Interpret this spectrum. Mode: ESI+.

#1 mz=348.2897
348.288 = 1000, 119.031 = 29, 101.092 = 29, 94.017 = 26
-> Ion formula C20H39NNaO2+; adduct and structure open. Another ion of the same compound would help confirm this. Collision energy 30.
